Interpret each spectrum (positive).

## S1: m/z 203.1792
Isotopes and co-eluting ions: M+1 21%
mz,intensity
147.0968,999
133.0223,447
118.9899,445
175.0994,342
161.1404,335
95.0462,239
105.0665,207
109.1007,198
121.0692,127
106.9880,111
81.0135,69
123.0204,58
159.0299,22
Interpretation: No confident match or formula. Elutes at 5100 s. CE 35.

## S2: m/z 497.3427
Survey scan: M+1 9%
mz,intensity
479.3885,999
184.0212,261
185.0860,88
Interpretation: Tentative composition C24H51NO7P+. The selected precursor is its M+1 isotope peak. Elutes at 5244 s. CE 35.

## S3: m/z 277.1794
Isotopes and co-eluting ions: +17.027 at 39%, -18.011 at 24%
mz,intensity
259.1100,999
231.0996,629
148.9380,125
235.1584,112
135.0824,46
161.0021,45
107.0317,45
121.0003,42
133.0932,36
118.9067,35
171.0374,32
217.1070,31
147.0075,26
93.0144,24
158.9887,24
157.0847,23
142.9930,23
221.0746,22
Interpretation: Tentative composition C17H25O3+. This ion alone may not settle the call. Much of the strong signal is not assigned to this ion. Elutes at 5265 s. CE 35.

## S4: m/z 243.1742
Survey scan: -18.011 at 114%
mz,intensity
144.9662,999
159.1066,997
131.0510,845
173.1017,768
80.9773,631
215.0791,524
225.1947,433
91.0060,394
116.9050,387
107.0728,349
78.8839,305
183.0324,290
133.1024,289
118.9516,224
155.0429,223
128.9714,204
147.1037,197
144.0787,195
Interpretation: No annotation. Elutes at 5266 s. CE 35.

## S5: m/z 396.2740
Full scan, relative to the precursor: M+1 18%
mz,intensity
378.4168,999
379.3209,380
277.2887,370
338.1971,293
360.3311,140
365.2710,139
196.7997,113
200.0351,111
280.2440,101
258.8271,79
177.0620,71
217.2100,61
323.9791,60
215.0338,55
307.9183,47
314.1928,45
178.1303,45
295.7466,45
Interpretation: Tentative composition C22H38NO5+. Much of the strong signal is not assigned to this ion. Elutes at 5410 s. CE 35.

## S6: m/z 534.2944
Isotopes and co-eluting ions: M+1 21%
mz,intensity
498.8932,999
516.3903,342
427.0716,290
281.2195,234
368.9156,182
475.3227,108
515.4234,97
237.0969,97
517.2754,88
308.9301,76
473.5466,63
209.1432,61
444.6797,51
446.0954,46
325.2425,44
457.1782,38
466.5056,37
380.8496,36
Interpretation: Tentative composition C24H50KNO7P+. This ion alone may not settle the call. Much of the strong signal is not assigned to this ion. Elutes at 5424 s. CE 35.

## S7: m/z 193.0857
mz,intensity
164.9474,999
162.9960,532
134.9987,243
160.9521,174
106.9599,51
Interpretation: Tentative composition C11H13O3+. Much of the strong signal is not assigned to this ion. Elutes at 5463 s. CE 35.

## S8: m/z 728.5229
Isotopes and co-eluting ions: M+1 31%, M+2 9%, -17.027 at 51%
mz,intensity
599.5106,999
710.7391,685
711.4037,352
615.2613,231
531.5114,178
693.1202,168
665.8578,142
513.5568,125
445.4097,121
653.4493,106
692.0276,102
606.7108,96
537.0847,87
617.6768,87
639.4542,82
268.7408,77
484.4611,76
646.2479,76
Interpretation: Tentative composition C40H75NO8P+. Much of the strong signal is not assigned to this ion. Elutes at 5635 s. CE 35.

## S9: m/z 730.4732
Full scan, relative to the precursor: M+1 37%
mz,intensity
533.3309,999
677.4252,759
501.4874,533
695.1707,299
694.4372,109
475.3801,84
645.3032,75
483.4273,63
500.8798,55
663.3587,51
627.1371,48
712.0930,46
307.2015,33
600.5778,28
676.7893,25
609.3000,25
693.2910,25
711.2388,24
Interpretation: Candidate ion formulas, none certain: C38H68NO12+ 0.51. Under C38H68NO12+: peaks explained: 677.4252 C38H61O10+, 533.3309 C27H49O10+, 475.3801 C30H51O4+. Elutes at 5643 s. CE 35.

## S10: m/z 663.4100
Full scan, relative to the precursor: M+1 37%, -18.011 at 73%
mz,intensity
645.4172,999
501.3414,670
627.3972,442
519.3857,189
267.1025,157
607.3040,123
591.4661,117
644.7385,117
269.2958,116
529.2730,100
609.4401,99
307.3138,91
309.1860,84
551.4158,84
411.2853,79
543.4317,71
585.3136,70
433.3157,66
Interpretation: Tentative composition C37H59O10+. Much of the strong signal is not assigned to this ion. Elutes at 5701 s. CE 35.

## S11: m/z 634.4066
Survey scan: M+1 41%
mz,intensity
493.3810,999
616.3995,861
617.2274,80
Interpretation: Candidate ion formulas, none certain: C32H61NO9P+ 0.87; C37H57NNaO6+ 0.12. The first would be C32H60NO9P as [M+H]+. Under C32H61NO9P+: assigned ions: 616.3995 C32H59NO8P+, 493.3810 C30H54O3P+. Elutes at 5789 s. CE 35.

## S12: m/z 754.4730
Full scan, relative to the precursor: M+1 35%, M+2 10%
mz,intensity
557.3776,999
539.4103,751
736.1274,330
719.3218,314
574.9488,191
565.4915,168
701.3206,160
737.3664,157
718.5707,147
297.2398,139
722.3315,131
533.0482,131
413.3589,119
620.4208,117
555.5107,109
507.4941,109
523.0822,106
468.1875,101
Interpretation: Tentative composition C40H68NO12+. Elutes at 5853 s. CE 35.

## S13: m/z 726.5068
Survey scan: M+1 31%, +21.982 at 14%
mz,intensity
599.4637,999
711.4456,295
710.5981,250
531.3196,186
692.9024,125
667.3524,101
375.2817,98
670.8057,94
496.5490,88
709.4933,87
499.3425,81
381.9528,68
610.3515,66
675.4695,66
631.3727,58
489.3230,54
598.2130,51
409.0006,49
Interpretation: Candidate ion formulas, none certain: C40H73NO8P+ 0.17. Elutes at 5864 s. CE 35.

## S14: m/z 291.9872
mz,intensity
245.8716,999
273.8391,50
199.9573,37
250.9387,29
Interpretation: Reads as inorganic or metal-containing ion. Estimated probability 0.65. Elutes at 6316 s. CE 35.

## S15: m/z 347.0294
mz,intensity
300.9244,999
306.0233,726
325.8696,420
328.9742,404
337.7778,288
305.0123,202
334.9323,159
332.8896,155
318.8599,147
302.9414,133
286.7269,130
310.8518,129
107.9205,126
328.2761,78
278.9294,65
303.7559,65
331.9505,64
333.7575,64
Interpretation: Reads as inorganic or metal-containing ion. Estimated probability 0.65. Elutes at 6316 s. CE 35.

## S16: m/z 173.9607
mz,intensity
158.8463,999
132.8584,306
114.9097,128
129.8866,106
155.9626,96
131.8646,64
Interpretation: Reads as inorganic or metal-containing ion. Estimated probability 0.65. Elutes at 6353 s. CE 35.

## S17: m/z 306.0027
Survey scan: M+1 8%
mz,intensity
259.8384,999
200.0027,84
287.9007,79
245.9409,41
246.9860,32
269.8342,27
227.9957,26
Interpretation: Reads as inorganic or metal-containing ion. Estimated probability 0.65. Elutes at 6365 s. CE 35.

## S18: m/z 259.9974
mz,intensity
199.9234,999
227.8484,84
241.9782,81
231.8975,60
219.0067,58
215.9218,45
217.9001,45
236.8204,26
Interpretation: Reads as inorganic or metal-containing ion. Estimated probability 0.65. Elutes at 6377 s. CE 35.

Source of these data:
Listed for the study as a whole: Petroselinum crispum, blank sample
Acquired on: LTQ-FT (Thermo Fisher Scientific)
Run details: tissue: shoot; organism: Petroselinum crispum; treatment: greenhouse grown; cultivar: Paramount
Dataset: LC-MS analysis of parsley
Repository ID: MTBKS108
